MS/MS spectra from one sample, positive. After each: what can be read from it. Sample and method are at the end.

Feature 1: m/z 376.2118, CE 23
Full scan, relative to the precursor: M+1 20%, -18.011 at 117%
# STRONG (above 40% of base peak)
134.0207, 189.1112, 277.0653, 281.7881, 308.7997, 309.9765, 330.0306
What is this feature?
Best ion formula, uncertain: C21H30NO5+. A better scan would help confirm this. Some main peaks are unassigned, so the spectrum may be mixed. Elutes at 302 s.

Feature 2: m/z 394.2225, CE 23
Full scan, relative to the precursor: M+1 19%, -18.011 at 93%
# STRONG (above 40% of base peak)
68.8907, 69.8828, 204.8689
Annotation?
Best ion formula, uncertain: C21H32NO6+. A better scan would help confirm this. Elutes at 293 s.

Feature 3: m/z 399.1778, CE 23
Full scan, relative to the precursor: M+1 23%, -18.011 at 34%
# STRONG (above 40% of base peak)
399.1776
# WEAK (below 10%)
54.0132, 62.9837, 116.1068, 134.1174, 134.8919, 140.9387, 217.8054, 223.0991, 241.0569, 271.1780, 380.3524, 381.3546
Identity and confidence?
No confident match or formula. Elutes at 302 s.

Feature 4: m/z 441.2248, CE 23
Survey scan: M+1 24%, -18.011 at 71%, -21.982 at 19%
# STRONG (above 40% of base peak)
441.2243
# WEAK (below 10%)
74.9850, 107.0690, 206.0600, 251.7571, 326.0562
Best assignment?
Best ion formula, uncertain: C24H34NaO6+. Another ion of the same compound would help confirm this. Elutes at 298 s.

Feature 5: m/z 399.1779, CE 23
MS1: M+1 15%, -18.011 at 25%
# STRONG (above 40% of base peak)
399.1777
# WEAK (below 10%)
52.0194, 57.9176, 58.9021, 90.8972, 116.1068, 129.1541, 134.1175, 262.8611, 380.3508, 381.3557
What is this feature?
Best ion formula, uncertain: C21H28NaO6+. Another ion of the same compound would help confirm this. Elutes at 292 s.

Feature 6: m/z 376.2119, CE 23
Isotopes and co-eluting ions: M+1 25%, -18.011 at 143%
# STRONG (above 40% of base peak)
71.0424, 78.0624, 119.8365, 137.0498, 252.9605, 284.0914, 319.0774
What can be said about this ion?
Best ion formula, uncertain: C21H30NO5+. A better scan would help confirm this. Some main peaks are unassigned, so the spectrum may be mixed. Elutes at 291 s.

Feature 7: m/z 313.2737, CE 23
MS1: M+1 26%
# STRONG (above 40% of base peak)
313.2736 [C19H37O3+ precursor]
# WEAK (below 10%)
57.9321, 71.0853 [C5H11+], 95.0856 [C7H11+], 116.0473, 123.8965, 150.0294
Which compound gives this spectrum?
Best ion formula, uncertain: C19H37O3+. May be an in-source fragment. Elutes at 303 s.

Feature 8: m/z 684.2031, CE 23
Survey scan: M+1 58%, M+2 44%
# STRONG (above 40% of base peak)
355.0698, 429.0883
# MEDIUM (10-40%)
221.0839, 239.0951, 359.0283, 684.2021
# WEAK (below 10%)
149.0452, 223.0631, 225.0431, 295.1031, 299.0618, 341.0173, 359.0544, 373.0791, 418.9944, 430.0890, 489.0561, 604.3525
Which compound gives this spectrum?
Reads as siloxane background ion. Elutes at 299 s.

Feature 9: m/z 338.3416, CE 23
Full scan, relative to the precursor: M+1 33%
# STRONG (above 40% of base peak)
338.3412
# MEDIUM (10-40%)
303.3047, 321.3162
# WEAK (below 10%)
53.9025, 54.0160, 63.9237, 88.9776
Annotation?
Best ion formula, uncertain: C22H44NO+. Elutes at 294 s.

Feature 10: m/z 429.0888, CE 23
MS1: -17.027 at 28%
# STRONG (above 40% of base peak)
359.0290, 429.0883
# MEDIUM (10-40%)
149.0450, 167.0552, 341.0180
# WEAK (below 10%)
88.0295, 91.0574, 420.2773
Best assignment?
Reads as siloxane background ion. Elutes at 298 s.

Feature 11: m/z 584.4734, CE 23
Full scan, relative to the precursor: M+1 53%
# STRONG (above 40% of base peak)
89.0597 [C4H9O2+], 128.9551, 133.0861 [C6H13O3+], 177.1119 [C8H17O4+], 271.2571, 305.0763, 371.2274 [C16H35O9+], 372.4507
Best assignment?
Ion C30H66NO9+, likely [M+NH4]+ of C30H62O9; structure open. Elutes at 299 s.
Candidates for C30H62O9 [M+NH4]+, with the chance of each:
  CCCCCCCCCCCCCCOCCOCCOCCOCCOCCOCCOCCOCCO (0.45)
  CCCCCCCCCCCCC(C)OCCOCCOCCOCCOCCOCCOCCOCCO (in silico) (0.03)
  not listed (0.52)

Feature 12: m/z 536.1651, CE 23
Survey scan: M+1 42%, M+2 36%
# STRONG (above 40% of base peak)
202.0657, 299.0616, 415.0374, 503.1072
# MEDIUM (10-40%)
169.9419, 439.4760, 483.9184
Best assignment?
Reads as siloxane background ion. Elutes at 302 s.

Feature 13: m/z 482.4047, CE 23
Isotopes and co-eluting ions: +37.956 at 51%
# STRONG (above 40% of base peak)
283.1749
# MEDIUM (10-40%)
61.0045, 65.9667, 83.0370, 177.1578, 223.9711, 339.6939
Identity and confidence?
Best ion formula, uncertain: C25H56NO7+. A better scan would help confirm this. Some main peaks are unassigned, so the spectrum may be mixed. Elutes at 291 s.

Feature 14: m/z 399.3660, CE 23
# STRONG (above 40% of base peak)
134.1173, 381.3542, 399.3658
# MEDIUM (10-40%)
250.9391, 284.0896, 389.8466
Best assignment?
The ion is C24H48NO3+. What was isolated is the M+1 isotope of that ion. The spectrum may be mixed. Elutes at 300 s.

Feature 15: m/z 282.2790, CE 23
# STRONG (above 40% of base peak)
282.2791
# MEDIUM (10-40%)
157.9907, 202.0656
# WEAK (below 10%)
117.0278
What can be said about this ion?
The ion is C18H36NO+. A better scan would help confirm this. Elutes at 302 s.

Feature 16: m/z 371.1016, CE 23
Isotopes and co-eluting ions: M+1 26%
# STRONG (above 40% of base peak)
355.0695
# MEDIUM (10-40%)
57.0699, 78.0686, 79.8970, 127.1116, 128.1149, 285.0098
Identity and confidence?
Reads as siloxane background ion. A better scan would help confirm this. Elutes at 298 s.

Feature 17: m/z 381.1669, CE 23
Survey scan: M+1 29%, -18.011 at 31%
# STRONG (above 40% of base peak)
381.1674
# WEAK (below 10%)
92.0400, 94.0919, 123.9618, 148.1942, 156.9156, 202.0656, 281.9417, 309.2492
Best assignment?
Best ion formula, uncertain: C21H26NaO5+. Another ion of the same compound would help confirm this. Elutes at 293 s.

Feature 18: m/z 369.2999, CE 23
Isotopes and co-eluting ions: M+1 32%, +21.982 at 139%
# STRONG (above 40% of base peak)
369.3000 [C22H41O4+ precursor]
# MEDIUM (10-40%)
57.0699 [C4H9+], 127.1117 [C8H15O+]
# WEAK (below 10%)
81.0699 [C6H9+], 99.0803 [C6H11O+], 109.1009 [C8H13+], 121.9350, 225.1859, 229.7414, 236.9583, 274.3355, 327.0777
What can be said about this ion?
Best ion formula, uncertain: C22H41O4+. Elutes at 299 s.

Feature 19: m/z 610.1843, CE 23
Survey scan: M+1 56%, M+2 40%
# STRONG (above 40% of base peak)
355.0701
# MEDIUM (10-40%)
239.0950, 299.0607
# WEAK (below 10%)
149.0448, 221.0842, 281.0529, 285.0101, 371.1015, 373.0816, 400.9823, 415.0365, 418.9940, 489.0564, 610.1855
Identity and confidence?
Reads as siloxane background ion. Elutes at 295 s.

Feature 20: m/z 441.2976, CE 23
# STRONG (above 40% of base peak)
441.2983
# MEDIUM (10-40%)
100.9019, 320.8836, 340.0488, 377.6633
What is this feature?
Best ion formula, uncertain: C26H42NaO4+. Another ion of the same compound would help confirm this. The spectrum may be mixed. Elutes at 301 s.

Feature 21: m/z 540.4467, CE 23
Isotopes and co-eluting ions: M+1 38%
# STRONG (above 40% of base peak)
89.0598, 133.0859, 327.2018 [C14H31O8+]
# MEDIUM (10-40%)
59.9561, 132.1138, 280.9327, 380.7737, 512.1860
Identity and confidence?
Ion C28H62NO8+, likely [M+NH4]+ of C28H58O8; structure open. Elutes at 300 s.
Candidates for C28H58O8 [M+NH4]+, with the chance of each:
  CCCCCCCCCCCCCCOCCOCCOCCOCCOCCOCCOCCO (0.27)
  CCCCCCCCCCCCC(C)OCCOCCOCCOCCOCCOCCOCCO (in silico) (0.03)
  not listed (0.70)

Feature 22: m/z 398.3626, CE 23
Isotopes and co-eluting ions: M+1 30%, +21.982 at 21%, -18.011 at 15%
# STRONG (above 40% of base peak)
116.1070 [C6H14NO+], 134.1175 [C6H16NO2+], 380.3516 [C24H46NO2+ (loss of H2O)], 398.3626 [C24H48NO3+ precursor]
# MEDIUM (10-40%)
323.2950 [C21H39O2+ (loss of C3H9NO)]
# WEAK (below 10%)
103.9419, 288.6967, 358.2141
What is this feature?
A weak lead: FA 18:1 amide of diisopropanolamine, C24H47NO3, [M+H]+. Elutes at 294 s.

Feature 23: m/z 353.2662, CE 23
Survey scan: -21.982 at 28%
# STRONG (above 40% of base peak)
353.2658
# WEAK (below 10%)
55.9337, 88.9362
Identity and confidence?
Best ion formula, uncertain: C19H38NaO4+. Another ion of the same compound would help confirm this. Elutes at 296 s.

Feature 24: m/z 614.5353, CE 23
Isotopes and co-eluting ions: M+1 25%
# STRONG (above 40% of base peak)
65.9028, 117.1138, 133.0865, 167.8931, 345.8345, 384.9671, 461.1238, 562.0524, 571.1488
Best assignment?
Best ion formula, uncertain: C36H72NO6+. A better scan would help confirm this. Some main peaks are unassigned, so the spectrum may be mixed. Elutes at 293 s.

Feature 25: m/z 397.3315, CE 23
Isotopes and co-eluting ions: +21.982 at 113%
# STRONG (above 40% of base peak)
397.3311 [C24H45O4+ precursor]
# MEDIUM (10-40%)
55.9841, 57.0700 [C4H9+], 81.0698 [C6H9+], 127.1118 [C8H15O+], 380.3513
# WEAK (below 10%)
167.8970, 196.1125, 341.0092
Annotation?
Best ion formula, uncertain: C24H45O4+. Elutes at 296 s.

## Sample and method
Sample origin: Homo sapiens
Instrument: Thermo Orbitrap Exploris 240
Treatment: HCMV infection (TB40/E-GFP)
Strain: HFF-hTERT fibroblasts
Time: 48 hours post infection
Material: cultured fibroblast cells
Title: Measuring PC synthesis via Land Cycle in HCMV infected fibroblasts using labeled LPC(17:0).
